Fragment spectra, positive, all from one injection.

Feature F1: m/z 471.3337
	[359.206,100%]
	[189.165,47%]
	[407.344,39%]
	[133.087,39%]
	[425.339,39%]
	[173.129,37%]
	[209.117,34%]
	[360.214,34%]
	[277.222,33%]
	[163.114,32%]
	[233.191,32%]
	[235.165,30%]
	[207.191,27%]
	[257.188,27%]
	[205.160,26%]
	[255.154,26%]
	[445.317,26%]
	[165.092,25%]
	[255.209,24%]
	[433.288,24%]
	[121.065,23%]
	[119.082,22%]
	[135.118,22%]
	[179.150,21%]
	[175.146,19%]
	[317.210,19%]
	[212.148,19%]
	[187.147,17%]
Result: Tentative composition C26H47O7+. Another ion of the same compound would help confirm this. Estimated probability 0.67. tR 6.9 min.
Assigned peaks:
  m/z 121.065 C8H9O+
  m/z 135.118 C10H15+
  m/z 165.092 C10H13O2+
  m/z 187.147 C14H19+
  m/z 189.165 C14H21+
  m/z 205.160 C14H21O+
  m/z 209.117 C12H17O3+
  m/z 233.191 C16H25O+
  m/z 255.209 C19H27+
  m/z 257.188 C18H25O+
  m/z 359.206 C18H31O7+
  m/z 445.317 C24H45O7+

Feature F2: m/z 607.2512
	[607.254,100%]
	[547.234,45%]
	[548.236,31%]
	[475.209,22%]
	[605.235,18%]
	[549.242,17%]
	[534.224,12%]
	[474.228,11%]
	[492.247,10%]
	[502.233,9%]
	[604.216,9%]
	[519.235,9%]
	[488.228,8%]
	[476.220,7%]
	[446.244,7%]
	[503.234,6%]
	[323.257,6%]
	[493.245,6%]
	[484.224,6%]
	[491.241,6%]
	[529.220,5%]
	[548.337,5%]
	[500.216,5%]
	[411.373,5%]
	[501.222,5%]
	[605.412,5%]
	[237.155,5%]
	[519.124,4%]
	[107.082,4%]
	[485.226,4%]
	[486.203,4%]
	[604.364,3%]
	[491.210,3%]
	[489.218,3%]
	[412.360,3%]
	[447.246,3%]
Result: Tentative composition C32H40NaO10+. Estimated probability 0.59. tR 9.6 min.
Assigned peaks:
  m/z 475.209 C27H32NaO6+
  m/z 485.226 C29H34NaO5+
  m/z 491.210 C29H31O7+
  m/z 503.234 C27H35O9+
  m/z 607.254 C32H40NaO10+ (precursor)

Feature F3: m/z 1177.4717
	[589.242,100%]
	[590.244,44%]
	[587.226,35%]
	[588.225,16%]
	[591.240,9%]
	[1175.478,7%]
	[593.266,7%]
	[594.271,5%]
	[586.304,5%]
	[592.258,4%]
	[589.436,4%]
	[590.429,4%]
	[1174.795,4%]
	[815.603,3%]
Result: Tentative composition C70H65N8O10+. Another ion of the same compound would help confirm this. Much of the strong signal is not assigned to this ion. tR 10.2 min.

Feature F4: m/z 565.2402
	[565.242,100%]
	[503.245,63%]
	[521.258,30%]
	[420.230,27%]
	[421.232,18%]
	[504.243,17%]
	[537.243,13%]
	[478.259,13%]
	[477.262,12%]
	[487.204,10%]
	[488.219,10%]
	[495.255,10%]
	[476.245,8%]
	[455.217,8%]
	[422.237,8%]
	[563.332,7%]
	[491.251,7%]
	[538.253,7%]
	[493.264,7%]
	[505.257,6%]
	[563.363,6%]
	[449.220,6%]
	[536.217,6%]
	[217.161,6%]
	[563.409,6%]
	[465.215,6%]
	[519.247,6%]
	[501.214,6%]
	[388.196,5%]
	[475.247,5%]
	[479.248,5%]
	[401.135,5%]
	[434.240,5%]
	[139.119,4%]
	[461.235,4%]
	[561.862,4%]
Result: Tentative composition C30H38NaO9+. Estimated probability 0.57. tR 10.5 min.
Assigned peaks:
  m/z 217.161 C15H21O+
  m/z 401.135 C23H22NaO5+
  m/z 421.232 C25H34NaO4+
  m/z 455.217 C28H32NaO4+
  m/z 465.215 C24H33O9+
  m/z 479.248 C29H35O6+
  m/z 487.204 C28H32NaO6+
  m/z 503.245 C29H36NaO6+
  m/z 537.243 C29H38NaO8+
  m/z 565.242 C30H38NaO9+ (precursor)

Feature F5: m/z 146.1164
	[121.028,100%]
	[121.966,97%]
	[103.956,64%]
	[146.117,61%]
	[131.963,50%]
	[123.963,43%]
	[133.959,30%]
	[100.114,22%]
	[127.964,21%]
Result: Tentative composition C7H16NO2+. Much of the strong signal is not assigned to this ion. tR 11.4 min.

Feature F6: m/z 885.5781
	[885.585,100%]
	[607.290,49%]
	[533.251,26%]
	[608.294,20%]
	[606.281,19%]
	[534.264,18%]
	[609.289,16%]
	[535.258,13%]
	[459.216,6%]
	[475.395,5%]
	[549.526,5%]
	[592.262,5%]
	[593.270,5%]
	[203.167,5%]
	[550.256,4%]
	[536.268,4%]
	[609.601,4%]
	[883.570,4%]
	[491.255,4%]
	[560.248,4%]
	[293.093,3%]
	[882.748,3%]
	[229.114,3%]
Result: Likely formula C56H76N4O5 ([M+H]+, ion C56H77N4O5+). Estimated probability 0.71. tR 11.9 min.
Structure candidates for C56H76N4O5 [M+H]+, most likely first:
  C=CC1=C(C)C2=NC1=CC1=NC(=CC3=C(C)C4=C(O)C(CC(=O)OC)C(=C5NC(=C2)C(C)C5CCC(=O)OCC=C(C)CCCC(C)CCCC(C)CCCC(C)C)C4=N3)C(CC)=C1C (50%)
  not listed (50%)
Assigned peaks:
  m/z 533.251 C33H33N4O3+
  m/z 534.264 C35H36NO4+
  m/z 535.258 C34H35N2O4+
  m/z 550.256 C35H36NO5+
  m/z 593.270 C35H37N4O5+
  m/z 607.290 C36H39N4O5+
  m/z 885.585 C56H77N4O5+ (precursor)

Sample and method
Organism: Cyanobacteria
Mass spectrometer: maXis
Preparation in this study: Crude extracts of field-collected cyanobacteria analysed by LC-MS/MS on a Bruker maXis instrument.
Sample: material: field-collected marine cyanobacteria crude extract; method: maXis LC-MS/MS
Data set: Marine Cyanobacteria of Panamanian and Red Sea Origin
